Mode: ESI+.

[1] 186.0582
{(84.9602,3);(93.0577,4) = C6H7N+•;(106.0654,15) = C7H8N+ (loss of CH4O2S);(130.1589,1);(168.0473,4);(186.0579,100) = C8H12NO2S+ precursor}
What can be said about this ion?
Best ion formula, uncertain: C8H12NO2S+. Retention time: 21.7 min.

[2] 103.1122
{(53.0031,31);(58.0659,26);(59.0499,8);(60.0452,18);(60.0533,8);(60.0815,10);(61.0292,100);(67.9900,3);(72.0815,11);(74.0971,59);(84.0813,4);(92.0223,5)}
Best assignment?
Low-mass fragments fit 74.0971 C4H12N+, 72.0815 C4H10N+, 60.0815 C3H10N+. Retention time: 21.7 min.

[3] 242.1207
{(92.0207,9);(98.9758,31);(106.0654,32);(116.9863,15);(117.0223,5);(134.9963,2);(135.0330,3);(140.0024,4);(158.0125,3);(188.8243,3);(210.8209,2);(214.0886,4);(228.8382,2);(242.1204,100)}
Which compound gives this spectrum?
Low-mass fragments fit 106.0654 C7H8N+. Retention time: 22.1 min.

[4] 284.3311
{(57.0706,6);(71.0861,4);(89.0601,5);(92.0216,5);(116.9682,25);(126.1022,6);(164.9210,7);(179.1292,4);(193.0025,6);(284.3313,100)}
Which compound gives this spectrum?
Best ion formula, uncertain: C19H42N+. This scan alone may not settle the call. Retention time: 22.1 min.

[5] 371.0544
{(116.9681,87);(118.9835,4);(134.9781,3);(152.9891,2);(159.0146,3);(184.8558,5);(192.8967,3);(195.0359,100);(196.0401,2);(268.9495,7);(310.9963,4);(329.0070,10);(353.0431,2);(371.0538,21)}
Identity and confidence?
Likely metal adduct ion. Retention time: 21.7 min.

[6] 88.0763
{(58.0659,1);(70.0658,33) = C4H8N+ (loss of H2O);(71.0500,1);(72.0450,11) = C3H6NO+ (loss of CH4);(72.0815,2);(72.9986,1);(88.0762,100) = C4H10NO+ precursor}
Best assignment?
C4H10NO+; most likely C4H9NO as [M+H]+. No structure assigned. Retention time: 21.9 min.

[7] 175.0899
{(58.0658,4);(70.0658,4);(86.0065,6) = C3H4NS+ (loss of C4H11NO);(88.0221,100) = C3H6NS+ (loss of C4H9NO);(88.9374,4);(92.9320,29);(98.0968,36) = C6H12N+ (loss of CH3NOS);(114.9527,15);(116.9683,97);(130.0322,69) = C5H8NOS+ (loss of C2H7N);(133.9582,24);(147.0914,4);(156.1380,28);(175.0898,5) = C7H15N2OS+ precursor}
Best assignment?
C7H15N2OS+; most likely C7H14N2OS as [M+H]+. No structure assigned. Retention time: 21.9 min.
Possible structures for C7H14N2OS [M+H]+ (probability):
  N,N-dimethylmorpholine-4-carbothioamide, CN(C)C(=S)N1CCOCC1, p=0.39
  none of these, p=0.61

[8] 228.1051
{(81.0709,4) = C6H9+;(83.0862,4) = C6H11+;(84.9604,29);(92.0185,4);(92.0241,9);(95.0859,11) = C7H11+;(102.9708,4);(106.0653,21) = C7H8N+;(125.9862,4);(175.1480,4);(184.0999,4);(185.0507,3);(186.0580,39) = C8H12NO2S+ (loss of C3H6);(228.1050,100) = C11H18NO2S+ precursor}
Best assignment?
Best ion formula, uncertain: C11H18NO2S+. This spectrum alone may not be enough to confirm it. Retention time: 21.9 min.

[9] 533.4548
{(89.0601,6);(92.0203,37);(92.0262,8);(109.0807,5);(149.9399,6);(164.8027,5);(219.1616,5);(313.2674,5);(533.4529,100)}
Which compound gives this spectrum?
Composition C32H62NaO4+; not identified further. Another ion of the same compound would help confirm this. Retention time: 21.8 min.

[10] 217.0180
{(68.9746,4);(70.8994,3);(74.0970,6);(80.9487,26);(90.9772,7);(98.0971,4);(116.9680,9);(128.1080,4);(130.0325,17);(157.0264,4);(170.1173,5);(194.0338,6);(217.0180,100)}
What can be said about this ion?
Likely inorganic or metal-containing ion. This scan alone may not settle the call. Retention time: 21.9 min.

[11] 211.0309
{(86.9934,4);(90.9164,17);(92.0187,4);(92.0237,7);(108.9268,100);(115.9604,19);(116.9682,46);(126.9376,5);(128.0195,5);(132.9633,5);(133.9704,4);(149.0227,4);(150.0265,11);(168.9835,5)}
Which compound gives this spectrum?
Likely inorganic or metal-containing ion. Retention time: 21.9 min.

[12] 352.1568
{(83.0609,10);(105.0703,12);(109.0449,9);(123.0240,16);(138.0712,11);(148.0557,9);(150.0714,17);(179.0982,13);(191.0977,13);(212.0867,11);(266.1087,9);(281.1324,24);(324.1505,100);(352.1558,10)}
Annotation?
Low-mass fragments fit 105.0703 C8H9+, 83.0609 C4H7N2+. Retention time: 22.0 min.

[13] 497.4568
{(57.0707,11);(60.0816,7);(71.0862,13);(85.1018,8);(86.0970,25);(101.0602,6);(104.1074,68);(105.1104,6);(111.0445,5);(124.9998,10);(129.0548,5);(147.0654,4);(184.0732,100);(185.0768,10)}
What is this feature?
Low-mass fragments fit 129.0548 C6H9O3+, 104.1074 C5H14NO+, 101.0602 C5H9O2+, 86.0970 C5H12N+, 85.1018 C6H13+, 71.0862 C5H11+. Often a marker: 104.1074 (choline); isomers are possible. Retention time: 22.1 min.

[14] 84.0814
{(53.0031,63);(53.9983,7);(55.0551,100) = C4H7+ (loss of CH3N);(56.0584,5);(67.9899,8);(84.0814,71) = C5H10N+ precursor}
Which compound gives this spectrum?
Best ion formula, uncertain: C5H10N+. Retention time: 21.9 min.

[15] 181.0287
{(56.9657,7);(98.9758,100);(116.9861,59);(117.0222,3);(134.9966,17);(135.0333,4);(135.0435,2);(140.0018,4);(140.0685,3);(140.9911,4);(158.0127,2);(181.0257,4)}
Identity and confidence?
Likely inorganic or metal-containing ion. Retention time: 22.0 min.

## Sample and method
Species: Homo sapiens
Mass spectrometer: Q-Exactive MS
Study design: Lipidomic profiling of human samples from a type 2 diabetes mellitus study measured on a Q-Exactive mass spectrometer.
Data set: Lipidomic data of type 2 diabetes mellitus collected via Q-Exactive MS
Tags: metabolomics
